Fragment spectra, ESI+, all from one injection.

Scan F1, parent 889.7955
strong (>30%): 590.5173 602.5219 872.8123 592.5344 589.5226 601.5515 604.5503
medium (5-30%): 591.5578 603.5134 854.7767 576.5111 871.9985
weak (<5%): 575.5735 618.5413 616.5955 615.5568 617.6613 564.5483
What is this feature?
Best ion formula, uncertain: C55H105N2O6+. This ion alone may not settle the call. Elutes at 27.8 min.

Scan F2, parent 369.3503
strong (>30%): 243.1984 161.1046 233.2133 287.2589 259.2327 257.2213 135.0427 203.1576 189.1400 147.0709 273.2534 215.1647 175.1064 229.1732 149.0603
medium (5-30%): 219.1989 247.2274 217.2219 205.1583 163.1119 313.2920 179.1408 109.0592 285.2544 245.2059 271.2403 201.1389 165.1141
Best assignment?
Best ion formula, uncertain: C27H45+. A better scan would help confirm this. Some main peaks are unassigned, so the spectrum may be mixed. Elutes at 27.8 min.

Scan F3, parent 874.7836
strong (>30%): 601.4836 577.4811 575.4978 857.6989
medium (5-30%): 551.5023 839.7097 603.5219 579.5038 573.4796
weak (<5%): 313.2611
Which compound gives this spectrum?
Best ion formula, uncertain: C55H104NO6+. Elutes at 27.9 min.

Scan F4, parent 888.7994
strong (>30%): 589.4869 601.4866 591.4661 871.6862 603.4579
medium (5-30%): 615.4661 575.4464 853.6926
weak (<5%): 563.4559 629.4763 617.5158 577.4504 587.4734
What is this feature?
Best ion formula, uncertain: C56H106NO6+. A better scan would help confirm this. Some main peaks are unassigned, so the spectrum may be mixed. Elutes at 27.9 min.

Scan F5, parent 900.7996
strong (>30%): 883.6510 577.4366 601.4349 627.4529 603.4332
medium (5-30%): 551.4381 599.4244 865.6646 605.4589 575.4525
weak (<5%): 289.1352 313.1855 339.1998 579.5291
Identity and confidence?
Best ion formula, uncertain: C57H106NO6+. Some main peaks are unassigned, so the spectrum may be mixed. Elutes at 27.9 min.

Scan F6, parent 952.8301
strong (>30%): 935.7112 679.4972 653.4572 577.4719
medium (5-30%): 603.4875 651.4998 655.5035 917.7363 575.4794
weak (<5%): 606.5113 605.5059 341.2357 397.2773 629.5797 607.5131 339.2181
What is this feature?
The ion is C61H110NO6+. A better scan would help confirm this. Some main peaks are unassigned, so the spectrum may be mixed. Elutes at 27.9 min.

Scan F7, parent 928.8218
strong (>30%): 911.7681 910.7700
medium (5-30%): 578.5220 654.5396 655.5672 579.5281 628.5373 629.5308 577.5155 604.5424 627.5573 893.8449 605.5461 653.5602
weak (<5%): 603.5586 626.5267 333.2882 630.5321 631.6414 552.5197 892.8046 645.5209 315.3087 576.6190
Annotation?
Best ion formula, uncertain: C59H108NO6+. The selected precursor is its M+2 isotope peak. Elutes at 27.9 min.

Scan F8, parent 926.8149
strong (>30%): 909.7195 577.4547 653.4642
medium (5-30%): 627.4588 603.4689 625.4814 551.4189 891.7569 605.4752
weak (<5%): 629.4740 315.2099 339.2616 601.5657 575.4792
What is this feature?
Best ion formula, uncertain: C59H108NO6+. Some main peaks are unassigned, so the spectrum may be mixed. Elutes at 27.9 min.

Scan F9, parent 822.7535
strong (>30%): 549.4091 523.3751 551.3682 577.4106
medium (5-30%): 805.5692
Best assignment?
The ion is C51H100NO6+. A better scan would help confirm this. Some main peaks are unassigned, so the spectrum may be mixed. Elutes at 27.9 min.

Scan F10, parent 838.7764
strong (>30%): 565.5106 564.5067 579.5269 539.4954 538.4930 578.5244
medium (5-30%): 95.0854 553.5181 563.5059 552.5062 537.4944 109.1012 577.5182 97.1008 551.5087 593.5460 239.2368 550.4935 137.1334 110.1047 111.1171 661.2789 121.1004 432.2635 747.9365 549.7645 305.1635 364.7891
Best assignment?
Best ion formula, uncertain: C52H102NO6+. The selected precursor is its M+2 isotope peak. Elutes at 27.9 min.

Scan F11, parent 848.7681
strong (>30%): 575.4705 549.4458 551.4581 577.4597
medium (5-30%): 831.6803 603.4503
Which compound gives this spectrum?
The ion is C53H102NO6+. A better scan would help confirm this. Some main peaks are unassigned, so the spectrum may be mixed. Elutes at 28.0 min.

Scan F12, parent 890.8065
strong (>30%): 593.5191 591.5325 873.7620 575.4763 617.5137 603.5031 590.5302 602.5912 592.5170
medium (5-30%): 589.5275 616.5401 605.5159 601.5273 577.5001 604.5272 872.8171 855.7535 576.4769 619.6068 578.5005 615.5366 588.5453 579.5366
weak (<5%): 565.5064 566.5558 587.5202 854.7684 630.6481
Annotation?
Best ion formula, uncertain: C56H106NO6+. The selected precursor is its M+2 isotope peak. Elutes at 28.0 min.

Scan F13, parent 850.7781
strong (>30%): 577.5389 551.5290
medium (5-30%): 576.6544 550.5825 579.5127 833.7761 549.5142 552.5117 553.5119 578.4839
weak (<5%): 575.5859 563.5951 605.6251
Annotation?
Best ion formula, uncertain: C53H102NO6+. The selected precursor is its M+2 isotope peak. Elutes at 28.0 min.

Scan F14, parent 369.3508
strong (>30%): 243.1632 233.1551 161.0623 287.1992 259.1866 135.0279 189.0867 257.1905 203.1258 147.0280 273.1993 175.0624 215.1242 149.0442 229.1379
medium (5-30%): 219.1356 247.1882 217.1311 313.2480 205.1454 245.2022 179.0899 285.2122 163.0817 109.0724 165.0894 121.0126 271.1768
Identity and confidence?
The ion is C27H45+. A better scan would help confirm this. Some main peaks are unassigned, so the spectrum may be mixed. Elutes at 28.0 min.

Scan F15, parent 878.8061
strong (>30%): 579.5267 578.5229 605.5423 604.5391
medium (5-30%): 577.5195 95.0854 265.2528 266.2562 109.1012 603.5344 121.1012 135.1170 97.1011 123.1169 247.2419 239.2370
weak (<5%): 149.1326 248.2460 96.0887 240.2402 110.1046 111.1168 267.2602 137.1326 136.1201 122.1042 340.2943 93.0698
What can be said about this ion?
Best ion formula, uncertain: C55H106NO6+. The selected precursor is its M+2 isotope peak. Elutes at 28.0 min.

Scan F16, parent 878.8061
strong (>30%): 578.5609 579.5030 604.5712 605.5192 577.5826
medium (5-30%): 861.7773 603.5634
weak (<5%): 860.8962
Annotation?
Best ion formula, uncertain: C55H106NO6+. The selected precursor is its M+2 isotope peak. Elutes at 28.0 min.

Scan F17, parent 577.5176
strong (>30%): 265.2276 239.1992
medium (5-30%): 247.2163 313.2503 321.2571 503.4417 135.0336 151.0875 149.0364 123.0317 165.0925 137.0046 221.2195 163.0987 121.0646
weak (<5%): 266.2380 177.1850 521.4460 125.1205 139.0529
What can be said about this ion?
The ion is C37H69O4+. A better scan would help confirm this. Some main peaks are unassigned, so the spectrum may be mixed. Elutes at 28.1 min.

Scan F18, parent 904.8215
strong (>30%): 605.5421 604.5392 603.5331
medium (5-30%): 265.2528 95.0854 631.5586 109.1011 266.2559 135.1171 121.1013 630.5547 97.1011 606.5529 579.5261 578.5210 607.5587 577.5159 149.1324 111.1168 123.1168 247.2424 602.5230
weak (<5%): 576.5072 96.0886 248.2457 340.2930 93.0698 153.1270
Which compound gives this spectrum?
The ion is C57H108NO6+. The selected precursor is its M+2 isotope peak. Elutes at 28.1 min.

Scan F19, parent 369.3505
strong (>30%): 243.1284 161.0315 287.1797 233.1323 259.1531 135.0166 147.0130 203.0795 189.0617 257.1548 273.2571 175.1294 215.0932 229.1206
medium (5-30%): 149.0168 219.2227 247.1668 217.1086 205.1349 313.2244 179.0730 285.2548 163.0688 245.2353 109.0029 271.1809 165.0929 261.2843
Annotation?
The ion is C27H45+. A better scan would help confirm this. Some main peaks are unassigned, so the spectrum may be mixed. Elutes at 28.2 min.

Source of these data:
Organism: Homo sapiens
Acquired on: LTQ Velos ETD
Sample: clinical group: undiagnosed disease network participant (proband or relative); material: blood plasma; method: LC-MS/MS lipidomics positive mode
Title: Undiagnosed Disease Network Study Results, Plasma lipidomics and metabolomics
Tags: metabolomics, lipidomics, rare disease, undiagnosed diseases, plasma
